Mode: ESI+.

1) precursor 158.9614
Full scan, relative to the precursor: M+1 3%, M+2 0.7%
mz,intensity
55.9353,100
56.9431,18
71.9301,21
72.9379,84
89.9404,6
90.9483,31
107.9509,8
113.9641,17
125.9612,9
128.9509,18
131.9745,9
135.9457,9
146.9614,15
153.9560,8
Reads as inorganic or metal-containing ion. (p = 0.80). RT 0.0 min. CE 60.

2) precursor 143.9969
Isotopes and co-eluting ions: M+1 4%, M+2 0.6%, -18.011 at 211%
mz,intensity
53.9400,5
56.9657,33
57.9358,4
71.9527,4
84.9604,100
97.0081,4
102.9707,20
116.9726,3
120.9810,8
Reads as inorganic or metal-containing ion. (p = 0.80). RT 0.0 min. CE 60.

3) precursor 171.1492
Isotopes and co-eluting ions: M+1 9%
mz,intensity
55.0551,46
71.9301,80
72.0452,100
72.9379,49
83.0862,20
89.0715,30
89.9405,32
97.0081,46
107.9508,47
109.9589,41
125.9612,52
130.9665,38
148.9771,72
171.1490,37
[M+H]+ of C9H18N2O; best candidate, uncertain: 3-Cyclohexyl-1,1-dimethylurea, CN(C)C(=O)NC1CCCCC1. Much of the strong signal is not assigned to this ion. RT 0.0 min. CE 60.

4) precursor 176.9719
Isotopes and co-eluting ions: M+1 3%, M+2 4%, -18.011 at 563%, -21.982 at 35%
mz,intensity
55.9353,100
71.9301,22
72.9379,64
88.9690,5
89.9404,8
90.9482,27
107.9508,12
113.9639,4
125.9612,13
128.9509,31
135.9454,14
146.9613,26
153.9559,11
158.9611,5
Reads as inorganic or metal-containing ion. (p = 0.80). RT 0.0 min. CE 60.

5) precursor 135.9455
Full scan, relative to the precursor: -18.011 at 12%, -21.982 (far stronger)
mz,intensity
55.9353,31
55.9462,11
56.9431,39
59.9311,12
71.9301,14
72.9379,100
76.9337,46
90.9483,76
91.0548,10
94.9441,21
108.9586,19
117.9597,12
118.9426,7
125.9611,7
Reads as inorganic or metal-containing ion. (p = 0.80). RT 0.0 min. CE 60.

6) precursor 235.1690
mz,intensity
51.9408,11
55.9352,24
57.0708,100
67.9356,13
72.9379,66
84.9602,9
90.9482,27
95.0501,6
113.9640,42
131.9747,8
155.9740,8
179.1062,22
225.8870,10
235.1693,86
Composition C15H23O2+; not identified further. This scan alone may not settle the call. The spectrum may be mixed. RT 0.0 min. CE 60.

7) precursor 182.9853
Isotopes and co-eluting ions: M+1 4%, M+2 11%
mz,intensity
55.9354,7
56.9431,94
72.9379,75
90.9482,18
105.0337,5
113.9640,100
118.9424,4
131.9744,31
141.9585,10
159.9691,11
Reads as inorganic or metal-containing ion. (p = 0.80). RT 0.0 min. CE 60.

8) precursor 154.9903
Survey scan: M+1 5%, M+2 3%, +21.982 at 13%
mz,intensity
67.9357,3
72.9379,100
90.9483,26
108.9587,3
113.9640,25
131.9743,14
Reads as inorganic or metal-containing ion. (p = 0.80). RT 0.0 min. CE 60.

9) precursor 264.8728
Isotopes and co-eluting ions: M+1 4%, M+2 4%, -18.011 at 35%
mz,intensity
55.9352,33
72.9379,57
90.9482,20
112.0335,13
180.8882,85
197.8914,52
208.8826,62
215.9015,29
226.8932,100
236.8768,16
Reads as inorganic or metal-containing ion. (p = 0.80). RT 0.0 min. CE 60.

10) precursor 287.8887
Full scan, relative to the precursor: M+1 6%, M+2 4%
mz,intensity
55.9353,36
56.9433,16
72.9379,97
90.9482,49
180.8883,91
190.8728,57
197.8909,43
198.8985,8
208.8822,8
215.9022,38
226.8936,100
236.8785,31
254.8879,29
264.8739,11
Reads as inorganic or metal-containing ion. (p = 0.80). RT 0.1 min. CE 60.

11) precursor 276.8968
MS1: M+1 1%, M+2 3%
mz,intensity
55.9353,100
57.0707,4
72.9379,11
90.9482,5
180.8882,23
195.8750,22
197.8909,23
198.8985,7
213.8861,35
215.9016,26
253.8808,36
Reads as inorganic or metal-containing ion. (p = 0.80). RT 0.1 min. CE 60.

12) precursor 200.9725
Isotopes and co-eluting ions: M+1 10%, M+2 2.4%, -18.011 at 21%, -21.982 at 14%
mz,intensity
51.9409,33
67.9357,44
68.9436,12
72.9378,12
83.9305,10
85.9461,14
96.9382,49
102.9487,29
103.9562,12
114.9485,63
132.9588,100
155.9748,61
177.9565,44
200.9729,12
Reads as inorganic or metal-containing ion. (p = 0.80). RT 0.1 min. CE 60.

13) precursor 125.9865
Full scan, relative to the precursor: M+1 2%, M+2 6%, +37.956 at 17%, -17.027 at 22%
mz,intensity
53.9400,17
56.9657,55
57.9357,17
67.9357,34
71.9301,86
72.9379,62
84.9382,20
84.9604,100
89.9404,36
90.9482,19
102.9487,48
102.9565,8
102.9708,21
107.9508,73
Reads as inorganic or metal-containing ion. (p = 0.80). RT 0.1 min. CE 60.

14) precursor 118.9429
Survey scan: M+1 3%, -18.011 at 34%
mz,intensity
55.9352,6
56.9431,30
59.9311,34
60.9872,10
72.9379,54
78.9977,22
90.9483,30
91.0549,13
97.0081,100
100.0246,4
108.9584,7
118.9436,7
Reads as inorganic or metal-containing ion. (p = 0.80). RT 0.1 min. CE 60.

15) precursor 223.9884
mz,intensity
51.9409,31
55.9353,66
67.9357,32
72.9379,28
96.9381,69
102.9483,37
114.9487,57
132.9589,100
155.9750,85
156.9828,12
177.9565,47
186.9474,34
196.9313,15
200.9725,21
Reads as inorganic or metal-containing ion. (p = 0.80). RT 0.1 min. CE 60.

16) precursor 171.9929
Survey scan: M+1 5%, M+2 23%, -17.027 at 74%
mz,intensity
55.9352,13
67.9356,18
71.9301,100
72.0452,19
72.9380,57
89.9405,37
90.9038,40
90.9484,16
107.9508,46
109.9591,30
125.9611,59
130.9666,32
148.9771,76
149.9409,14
Reads as inorganic or metal-containing ion. This scan alone may not settle the call. (p = 0.78). RT 0.1 min. CE 60.

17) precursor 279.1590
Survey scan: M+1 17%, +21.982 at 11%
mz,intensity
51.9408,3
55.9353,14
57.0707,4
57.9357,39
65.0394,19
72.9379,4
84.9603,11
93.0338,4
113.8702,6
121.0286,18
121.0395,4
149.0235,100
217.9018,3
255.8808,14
[M+H]+ of C16H22O4; a weak lead is Dibutyl phthalate, CCCCOC(=O)c1ccccc1C(=O)OCCCC or something close to it. Class: Benzene and substituted derivatives. (p = 0.58). RT 0.1 min. CE 60.
Peak formulas, by exact mass: 149.0235 C8H5O3+ loss of C8H18O; 121.0286 C7H5O2+ loss of C9H18O2; 93.0338 C6H5O+ loss of C10H18O3; 65.0394 C5H5+
Candidates for C16H22O4 [M+H]+, with the chance of each: Octyl hydrogen phthalate, CCCCCCCCOC(=O)c1ccccc1C(=O)O: 0.30; Dibutyl phthalate, CCCCOC(=O)c1ccccc1C(=O)OCCCC: 0.28; 2-(2-methylheptoxycarbonyl)benzoic acid, CCCCCC(C)COC(=O)c1ccccc1C(=O)O: 0.08; Butyl isobutyl phthalate, CCCCOC(=O)c1ccccc1C(=O)OCC(C)C: 0.05; Diisobutyl phthalate, CC(C)COC(=O)c1ccccc1C(=O)OCC(C)C: 0.04; other: 0.25

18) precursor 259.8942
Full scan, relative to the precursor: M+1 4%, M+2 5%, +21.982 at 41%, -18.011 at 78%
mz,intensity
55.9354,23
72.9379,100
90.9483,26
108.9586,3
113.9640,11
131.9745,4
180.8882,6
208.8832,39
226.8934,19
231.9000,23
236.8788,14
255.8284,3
Reads as inorganic or metal-containing ion. (p = 0.80). RT 0.1 min. CE 60.

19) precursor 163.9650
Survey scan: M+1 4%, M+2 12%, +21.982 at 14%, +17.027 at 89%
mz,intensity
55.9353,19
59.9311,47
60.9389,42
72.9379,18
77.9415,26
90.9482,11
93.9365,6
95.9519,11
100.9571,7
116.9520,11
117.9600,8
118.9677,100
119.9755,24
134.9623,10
Reads as inorganic or metal-containing ion. (p = 0.80). RT 0.1 min. CE 60.

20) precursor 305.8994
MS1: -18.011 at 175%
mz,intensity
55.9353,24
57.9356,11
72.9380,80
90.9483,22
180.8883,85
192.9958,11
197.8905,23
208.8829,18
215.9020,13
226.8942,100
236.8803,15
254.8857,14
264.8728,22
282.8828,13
Reads as inorganic or metal-containing ion. (p = 0.80). RT 0.2 min. CE 60.

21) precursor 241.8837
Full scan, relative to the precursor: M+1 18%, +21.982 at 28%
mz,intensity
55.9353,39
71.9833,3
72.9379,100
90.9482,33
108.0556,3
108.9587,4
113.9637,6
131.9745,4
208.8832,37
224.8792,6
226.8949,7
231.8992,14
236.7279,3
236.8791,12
Reads as inorganic or metal-containing ion. (p = 0.80). RT 0.2 min. CE 60.

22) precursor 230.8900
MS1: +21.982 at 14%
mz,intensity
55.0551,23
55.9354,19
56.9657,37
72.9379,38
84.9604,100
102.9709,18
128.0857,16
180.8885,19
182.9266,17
Reads as inorganic or metal-containing ion. (p = 0.80). RT 0.2 min. CE 60.

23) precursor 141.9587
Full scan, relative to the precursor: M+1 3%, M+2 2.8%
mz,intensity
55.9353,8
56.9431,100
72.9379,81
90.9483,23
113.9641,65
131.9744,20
Reads as inorganic or metal-containing ion. (p = 0.80). RT 0.2 min. CE 60.

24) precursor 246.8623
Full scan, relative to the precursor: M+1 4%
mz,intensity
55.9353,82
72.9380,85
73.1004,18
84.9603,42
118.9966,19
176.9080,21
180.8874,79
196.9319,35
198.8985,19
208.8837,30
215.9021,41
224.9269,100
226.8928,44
Reads as inorganic or metal-containing ion. (p = 0.65). RT 0.2 min. CE 60.

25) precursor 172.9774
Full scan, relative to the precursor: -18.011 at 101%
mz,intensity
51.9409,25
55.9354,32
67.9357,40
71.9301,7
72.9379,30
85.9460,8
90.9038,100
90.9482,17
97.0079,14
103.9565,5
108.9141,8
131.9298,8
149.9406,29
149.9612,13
Reads as inorganic or metal-containing ion. (p = 0.80). RT 0.2 min. CE 60.

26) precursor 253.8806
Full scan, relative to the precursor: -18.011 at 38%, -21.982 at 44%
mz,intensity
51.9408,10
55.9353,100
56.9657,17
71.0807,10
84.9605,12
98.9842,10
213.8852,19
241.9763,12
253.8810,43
Reads as inorganic or metal-containing ion. (p = 0.80). RT 0.2 min. CE 60.

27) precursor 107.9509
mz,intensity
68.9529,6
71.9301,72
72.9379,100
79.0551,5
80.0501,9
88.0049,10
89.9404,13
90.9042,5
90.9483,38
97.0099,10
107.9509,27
Reads as inorganic or metal-containing ion. (p = 0.80). RT 0.2 min. CE 60.

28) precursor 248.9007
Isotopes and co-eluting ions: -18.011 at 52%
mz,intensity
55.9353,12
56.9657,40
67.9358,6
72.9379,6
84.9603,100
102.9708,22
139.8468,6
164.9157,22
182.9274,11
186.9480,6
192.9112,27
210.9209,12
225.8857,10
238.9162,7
Reads as inorganic or metal-containing ion. (p = 0.80). RT 0.2 min. CE 60.

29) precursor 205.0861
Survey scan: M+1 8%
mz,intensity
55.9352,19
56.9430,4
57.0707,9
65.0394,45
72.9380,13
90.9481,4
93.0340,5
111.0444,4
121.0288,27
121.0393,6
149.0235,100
[M+H-H2O]+ of C12H14O4; best candidate, uncertain: Monobutyl phthalate, CCCCOC(=O)c1ccccc1C(=O)O. (p = 0.60). RT 0.2 min. CE 60.
Peak formulas, by exact mass: 149.0235 C8H5O3+ loss of C4H8; 121.0288 C7H5O2+ loss of C5H8O; 111.0444 C6H7O2+ loss of C6H6O; 93.0340 C6H5O+ loss of C6H8O2; 65.0394 C5H5+ loss of C7H8O3; 57.0707 C4H9+ loss of C8H4O3
Candidates for C12H14O4 [M+H-H2O]+, with the chance of each: Monobutyl phthalate, CCCCOC(=O)c1ccccc1C(=O)O: 0.60; other: 0.40

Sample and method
Organism: Rattus norvegicus
MS platform: Thermo Q Exactive Orbitrap
Treatment: Rhododendron molle extract
Dose: 0.07875 g/kg body weight
Material: feces
Health: CCl4-induced liver fibrosis
Time: 2 weeks
This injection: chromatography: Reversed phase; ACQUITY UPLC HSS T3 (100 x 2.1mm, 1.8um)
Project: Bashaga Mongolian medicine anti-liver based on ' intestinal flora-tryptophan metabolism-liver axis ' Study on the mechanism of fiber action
